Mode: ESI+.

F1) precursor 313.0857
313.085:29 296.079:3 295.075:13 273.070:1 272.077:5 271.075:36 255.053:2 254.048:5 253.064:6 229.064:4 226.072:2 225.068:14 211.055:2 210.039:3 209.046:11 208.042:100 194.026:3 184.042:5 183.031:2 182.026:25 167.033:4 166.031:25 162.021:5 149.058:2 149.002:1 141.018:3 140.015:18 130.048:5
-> Ion formula C13H17N2O5S+; adduct and structure open. tR 127 s.

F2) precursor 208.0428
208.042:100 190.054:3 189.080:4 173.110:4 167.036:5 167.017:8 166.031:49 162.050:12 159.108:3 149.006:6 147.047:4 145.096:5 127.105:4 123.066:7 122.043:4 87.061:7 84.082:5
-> Precursor loses C2H2O to 166.031. Ion C10H10NO2S+, likely [M+H]+ of C10H9NO2S; structure open. This spectrum alone may not be enough to confirm it. Confidence 0.70. tR 128 s.
Ranked candidates for C10H9NO2S [M+H]+: 16% N-(3-hydroxy-1-benzothiophen-5-yl)acetamide, CC(=O)Nc1ccc2scc(O)c2c1; 84% something else

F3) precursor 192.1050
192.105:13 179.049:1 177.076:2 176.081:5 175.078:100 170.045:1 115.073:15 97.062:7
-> Precursor loses NH3 to 175.078. Tentative composition C8H18NO2S+. This scan alone may not settle the call. Confidence 0.59. tR 132 s.

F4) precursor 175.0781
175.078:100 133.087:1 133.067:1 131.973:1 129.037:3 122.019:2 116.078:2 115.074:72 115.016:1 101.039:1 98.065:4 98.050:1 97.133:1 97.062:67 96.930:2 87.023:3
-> Tentative composition C8H15O2S+. Another ion of the same compound would help confirm this. Confidence 0.69. tR 132 s.

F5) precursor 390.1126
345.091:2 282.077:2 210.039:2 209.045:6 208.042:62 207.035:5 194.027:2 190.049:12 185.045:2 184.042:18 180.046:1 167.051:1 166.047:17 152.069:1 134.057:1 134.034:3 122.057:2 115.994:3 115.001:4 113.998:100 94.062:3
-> Ion formula C18H20N3O5S+; adduct and structure open. This scan alone may not settle the call. tR 132 s.

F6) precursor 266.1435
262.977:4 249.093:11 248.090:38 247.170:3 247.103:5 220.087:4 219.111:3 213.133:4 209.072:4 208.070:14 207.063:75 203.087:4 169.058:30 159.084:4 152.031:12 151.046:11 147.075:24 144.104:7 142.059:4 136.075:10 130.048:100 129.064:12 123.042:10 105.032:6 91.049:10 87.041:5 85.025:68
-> Small ions: 147.075 C5H11N2O3+. No formula scored well. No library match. tR 135 s.

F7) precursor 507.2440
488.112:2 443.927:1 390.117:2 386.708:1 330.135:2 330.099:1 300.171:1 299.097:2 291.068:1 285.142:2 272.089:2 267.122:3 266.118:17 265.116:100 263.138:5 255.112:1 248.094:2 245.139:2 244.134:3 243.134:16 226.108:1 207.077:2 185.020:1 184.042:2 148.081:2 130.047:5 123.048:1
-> Tentative composition C22H36N4NaO8+. Likely class: Carboxylic acids and derivatives. Confidence 0.80. tR 136 s.

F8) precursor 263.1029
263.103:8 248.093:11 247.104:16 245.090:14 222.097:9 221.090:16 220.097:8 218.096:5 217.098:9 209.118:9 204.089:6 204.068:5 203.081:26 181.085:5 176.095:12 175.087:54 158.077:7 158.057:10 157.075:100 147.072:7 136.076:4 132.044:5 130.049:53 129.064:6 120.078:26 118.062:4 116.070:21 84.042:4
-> Precursor loses H2O to 245.090, C2H2O to 221.090, C2H4O2 to 203.081. Ion C13H15N2O4+, likely [M+H]+ of C13H14N2O4; structure open. Confidence 0.89. tR 137 s.
Ranked candidates for C13H14N2O4 [M+H]+: 40% CC(=O)N1C(C(=O)O)CC2(O)c3ccccc3NC12; 16% 2-acetamido-3-(2-oxo-1,3-dihydroindol-3-yl)propanoic acid, CC(=O)NC(CC1C(=O)Nc2ccccc21)C(=O)O; 44% something else

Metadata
Sample origin: Homo sapiens
Acquired on: maXis
Sample metadata: clinical group: healthy; material: urine
Title: DrugMetabolism
Keywords: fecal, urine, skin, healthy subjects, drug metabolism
